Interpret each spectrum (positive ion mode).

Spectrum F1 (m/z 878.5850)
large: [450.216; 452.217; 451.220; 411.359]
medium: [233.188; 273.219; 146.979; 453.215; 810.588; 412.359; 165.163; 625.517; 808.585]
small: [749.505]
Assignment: Ion formula probably C47H86NNaO10P+. Another ion of the same compound would help confirm this. It comes off at 710 s.

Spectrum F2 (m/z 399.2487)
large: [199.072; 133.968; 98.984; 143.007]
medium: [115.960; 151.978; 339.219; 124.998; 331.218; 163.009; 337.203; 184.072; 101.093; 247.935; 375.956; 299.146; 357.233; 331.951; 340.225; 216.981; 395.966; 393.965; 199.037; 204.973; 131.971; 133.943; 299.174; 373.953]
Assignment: Tentatively Tri(butoxyethyl)phosphate, CCCCOCCOP(=O)(OCCOCCCC)OCCOCCCC (C18H39O7P, [M+H]+). Some main peaks are unassigned, so the spectrum may be mixed. It comes off at 752 s.

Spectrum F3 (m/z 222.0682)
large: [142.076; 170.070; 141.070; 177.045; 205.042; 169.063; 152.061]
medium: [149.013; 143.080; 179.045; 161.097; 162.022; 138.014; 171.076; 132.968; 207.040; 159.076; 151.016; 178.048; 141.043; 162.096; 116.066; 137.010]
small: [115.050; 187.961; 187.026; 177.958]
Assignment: The ion is C12H13ClNO+. This scan alone may not settle the call. It comes off at 756 s.

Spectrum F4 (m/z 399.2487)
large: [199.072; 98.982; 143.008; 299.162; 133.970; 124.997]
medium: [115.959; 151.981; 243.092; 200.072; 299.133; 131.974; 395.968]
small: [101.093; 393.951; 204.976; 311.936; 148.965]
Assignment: Likely Tri(butoxyethyl)phosphate, CCCCOCCOP(=O)(OCCOCCCC)OCCOCCCC or a close isomer (C18H39O7P, [M+H]+). It comes off at 765 s.

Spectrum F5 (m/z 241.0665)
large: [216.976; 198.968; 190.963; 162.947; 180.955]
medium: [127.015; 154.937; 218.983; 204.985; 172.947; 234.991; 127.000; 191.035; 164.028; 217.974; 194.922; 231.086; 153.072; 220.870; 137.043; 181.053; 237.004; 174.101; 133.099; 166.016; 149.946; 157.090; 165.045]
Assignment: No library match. No confident formula. It comes off at 769 s.

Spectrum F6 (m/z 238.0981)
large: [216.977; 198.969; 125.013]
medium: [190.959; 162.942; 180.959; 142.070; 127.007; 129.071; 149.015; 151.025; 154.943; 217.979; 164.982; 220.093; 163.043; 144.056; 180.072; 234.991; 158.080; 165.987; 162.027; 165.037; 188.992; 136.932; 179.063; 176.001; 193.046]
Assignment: Ion formula probably C13H17ClNO+. Some main peaks are unassigned, so the spectrum may be mixed. It comes off at 772 s.

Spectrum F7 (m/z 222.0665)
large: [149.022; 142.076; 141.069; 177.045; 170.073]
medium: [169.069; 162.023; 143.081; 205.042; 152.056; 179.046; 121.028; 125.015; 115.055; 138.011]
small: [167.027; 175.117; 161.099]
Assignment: The ion is C12H13ClNO+. This scan alone may not settle the call. Some main peaks are unassigned, so the spectrum may be mixed. It comes off at 788 s.

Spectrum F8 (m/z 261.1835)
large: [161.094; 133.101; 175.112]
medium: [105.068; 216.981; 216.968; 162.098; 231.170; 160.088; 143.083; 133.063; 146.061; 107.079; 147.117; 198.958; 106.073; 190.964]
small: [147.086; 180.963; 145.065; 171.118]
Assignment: Ion formula probably C17H25O2+. This scan alone may not settle the call. Some main peaks are unassigned, so the spectrum may be mixed. It comes off at 828 s.

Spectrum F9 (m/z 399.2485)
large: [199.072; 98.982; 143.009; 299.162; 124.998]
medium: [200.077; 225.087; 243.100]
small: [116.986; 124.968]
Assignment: Tentatively Tri(butoxyethyl)phosphate, CCCCOCCOP(=O)(OCCOCCCC)OCCOCCCC (C18H39O7P, [M+H]+). This scan alone may not settle the call. Estimated probability 0.54. It comes off at 832 s.
Ranked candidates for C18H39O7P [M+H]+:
- 62% Tri(butoxyethyl)phosphate, CCCCOCCOP(=O)(OCCOCCCC)OCCOCCCC
- 9% tris[1-(2-methylpropoxy)ethyl] phosphate, CC(C)COC(C)OP(=O)(OC(C)OCC(C)C)OC(C)OCC(C)C
- 29% none of these
Assigned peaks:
- m/z 143.009 C2H8O5P+
- m/z 199.072 C6H16O5P+
- m/z 225.087 C8H18O5P+ (loss of C10H22O2)

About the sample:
Source given for the study: animalia
Acquired on: maXis
Preparation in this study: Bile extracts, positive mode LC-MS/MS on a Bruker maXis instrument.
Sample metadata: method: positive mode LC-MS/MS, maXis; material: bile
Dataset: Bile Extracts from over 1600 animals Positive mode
Tags: Bile Acids, Animals, Bile Salts
